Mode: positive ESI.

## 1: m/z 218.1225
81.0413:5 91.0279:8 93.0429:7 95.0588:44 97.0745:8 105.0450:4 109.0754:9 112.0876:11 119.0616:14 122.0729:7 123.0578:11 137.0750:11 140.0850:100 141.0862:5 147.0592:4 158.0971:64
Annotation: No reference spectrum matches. Formula: undetermined. Eluted at 1.1 min.

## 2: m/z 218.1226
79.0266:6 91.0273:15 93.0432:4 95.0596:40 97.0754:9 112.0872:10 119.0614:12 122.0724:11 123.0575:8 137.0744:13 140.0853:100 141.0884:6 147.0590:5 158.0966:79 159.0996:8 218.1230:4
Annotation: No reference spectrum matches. Formula: undetermined. Eluted at 1.2 min.

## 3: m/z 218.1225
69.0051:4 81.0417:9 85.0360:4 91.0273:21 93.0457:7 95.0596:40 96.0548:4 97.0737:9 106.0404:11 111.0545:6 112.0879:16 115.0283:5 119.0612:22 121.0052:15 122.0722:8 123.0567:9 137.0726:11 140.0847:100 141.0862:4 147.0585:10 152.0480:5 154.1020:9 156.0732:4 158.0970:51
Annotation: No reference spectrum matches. Formula: undetermined. By mass alone: 111.0545 C5H7N2O+. Eluted at 1.2 min.

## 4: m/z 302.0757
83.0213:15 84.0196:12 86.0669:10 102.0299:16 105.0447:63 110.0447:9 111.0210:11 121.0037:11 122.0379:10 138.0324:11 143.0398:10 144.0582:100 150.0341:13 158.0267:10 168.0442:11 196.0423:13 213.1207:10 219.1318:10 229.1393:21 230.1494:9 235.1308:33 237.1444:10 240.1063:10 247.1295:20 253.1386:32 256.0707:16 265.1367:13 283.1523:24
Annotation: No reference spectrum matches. Formula: undetermined. Mass differences fit CH2O2 to 256.0707. By mass alone: 105.0447 C6H5N2+. Eluted at 1.3 min.

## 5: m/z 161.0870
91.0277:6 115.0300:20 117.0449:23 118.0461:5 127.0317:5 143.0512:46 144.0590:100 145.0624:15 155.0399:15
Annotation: Probably not a sample metabolite as such: calcium adduct ion, CaC6H17O2+. Eluted at 1.4 min.

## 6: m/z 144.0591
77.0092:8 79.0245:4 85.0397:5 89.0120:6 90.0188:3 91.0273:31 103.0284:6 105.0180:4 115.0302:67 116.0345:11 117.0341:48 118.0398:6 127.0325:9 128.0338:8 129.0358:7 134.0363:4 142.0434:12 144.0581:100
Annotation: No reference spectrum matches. Formula: undetermined. Mass differences fit NH3 to 127.0325. Eluted at 1.4 min.

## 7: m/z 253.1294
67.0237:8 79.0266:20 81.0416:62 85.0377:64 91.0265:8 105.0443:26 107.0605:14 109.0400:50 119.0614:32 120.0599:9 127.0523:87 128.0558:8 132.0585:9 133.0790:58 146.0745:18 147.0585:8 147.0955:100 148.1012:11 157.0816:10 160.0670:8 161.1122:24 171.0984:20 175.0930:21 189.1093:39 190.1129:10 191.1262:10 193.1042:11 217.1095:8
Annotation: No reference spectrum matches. Formula: undetermined. By mass alone: 109.0400 C5H5N2O+, 107.0605 C6H7N2+, 105.0443 C6H5N2+. Eluted at 1.5 min.

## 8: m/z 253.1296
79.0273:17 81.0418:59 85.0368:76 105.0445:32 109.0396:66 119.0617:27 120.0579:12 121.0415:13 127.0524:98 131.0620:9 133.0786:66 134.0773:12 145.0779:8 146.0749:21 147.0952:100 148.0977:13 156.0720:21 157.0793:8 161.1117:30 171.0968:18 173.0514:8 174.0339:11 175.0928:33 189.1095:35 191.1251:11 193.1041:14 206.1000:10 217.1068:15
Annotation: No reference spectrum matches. Formula: undetermined. Mass differences fit 2 H2O to 217.1068. By mass alone: 109.0396 C5H5N2O+, 105.0445 C6H5N2+. Eluted at 1.6 min.

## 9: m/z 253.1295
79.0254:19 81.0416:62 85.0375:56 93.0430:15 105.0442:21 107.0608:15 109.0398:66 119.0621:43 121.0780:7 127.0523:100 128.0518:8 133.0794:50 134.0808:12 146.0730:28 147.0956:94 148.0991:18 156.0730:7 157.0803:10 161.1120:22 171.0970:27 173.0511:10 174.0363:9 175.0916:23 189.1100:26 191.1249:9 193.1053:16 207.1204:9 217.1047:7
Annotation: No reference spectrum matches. Formula: undetermined. By mass alone: 109.0398 C5H5N2O+, 107.0608 C6H7N2+, 105.0442 C6H5N2+. Eluted at 1.6 min.

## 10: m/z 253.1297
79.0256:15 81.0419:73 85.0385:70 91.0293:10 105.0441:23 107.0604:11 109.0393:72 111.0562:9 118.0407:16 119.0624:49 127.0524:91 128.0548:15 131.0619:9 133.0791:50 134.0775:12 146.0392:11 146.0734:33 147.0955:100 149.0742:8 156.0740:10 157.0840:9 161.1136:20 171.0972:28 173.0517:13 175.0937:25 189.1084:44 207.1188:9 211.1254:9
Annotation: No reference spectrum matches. Formula: undetermined. By mass alone: 109.0393 C5H5N2O+, 107.0604 C6H7N2+, 105.0441 C6H5N2+, 91.0293 C5H3N2+. Eluted at 1.6 min.

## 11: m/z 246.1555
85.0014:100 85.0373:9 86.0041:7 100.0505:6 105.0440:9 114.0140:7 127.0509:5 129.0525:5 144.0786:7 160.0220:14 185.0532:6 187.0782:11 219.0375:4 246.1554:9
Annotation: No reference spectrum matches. Formula: undetermined. By mass alone: 100.0505 C3H6N3O+. Eluted at 1.6 min.

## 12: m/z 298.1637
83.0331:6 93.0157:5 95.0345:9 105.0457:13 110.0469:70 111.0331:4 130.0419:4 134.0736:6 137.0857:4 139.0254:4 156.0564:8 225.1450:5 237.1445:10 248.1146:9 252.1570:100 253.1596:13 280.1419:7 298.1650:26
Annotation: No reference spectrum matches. Formula: undetermined. Mass differences fit CH2O2 to 252.1570. By mass alone: 95.0345 C3H3N4+. Eluted at 1.7 min.

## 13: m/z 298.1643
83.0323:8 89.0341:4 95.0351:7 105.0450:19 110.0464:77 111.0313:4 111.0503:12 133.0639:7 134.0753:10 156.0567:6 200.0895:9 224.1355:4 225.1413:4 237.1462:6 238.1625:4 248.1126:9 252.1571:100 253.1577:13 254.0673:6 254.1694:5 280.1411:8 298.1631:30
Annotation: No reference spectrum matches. Formula: undetermined. Mass differences fit CH2O2 to 252.1571. By mass alone: 105.0450 C6H5N2+, 95.0351 C3H3N4+. Eluted at 1.7 min.

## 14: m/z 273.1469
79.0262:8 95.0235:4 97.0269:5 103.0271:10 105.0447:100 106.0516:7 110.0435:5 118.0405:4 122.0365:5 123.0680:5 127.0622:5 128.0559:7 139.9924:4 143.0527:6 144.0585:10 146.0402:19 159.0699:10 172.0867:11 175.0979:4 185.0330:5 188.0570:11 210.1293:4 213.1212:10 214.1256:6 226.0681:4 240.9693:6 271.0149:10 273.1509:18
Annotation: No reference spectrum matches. Formula: undetermined. By mass alone: 172.0867 C10H10N3+. Eluted at 1.8 min.

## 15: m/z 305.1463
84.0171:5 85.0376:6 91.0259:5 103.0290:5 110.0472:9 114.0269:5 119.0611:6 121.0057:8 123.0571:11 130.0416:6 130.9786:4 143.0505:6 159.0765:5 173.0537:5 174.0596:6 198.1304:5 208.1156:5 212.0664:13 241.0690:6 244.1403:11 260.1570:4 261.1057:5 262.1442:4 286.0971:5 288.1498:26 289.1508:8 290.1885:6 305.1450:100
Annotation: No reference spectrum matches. Formula: undetermined. By mass alone: 159.0765 C6H11N2O3+. Eluted at 2.1 min.

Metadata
Source given for the study: Several mushrooms species
Instrument: impact HD
Extract: methanol
Material: mushroom fruiting body tissue
Setting: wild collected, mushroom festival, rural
Study: Mount Pisgah Mushrooms 2019 Samples
Tags: Mushrooms, Mount Pisgah
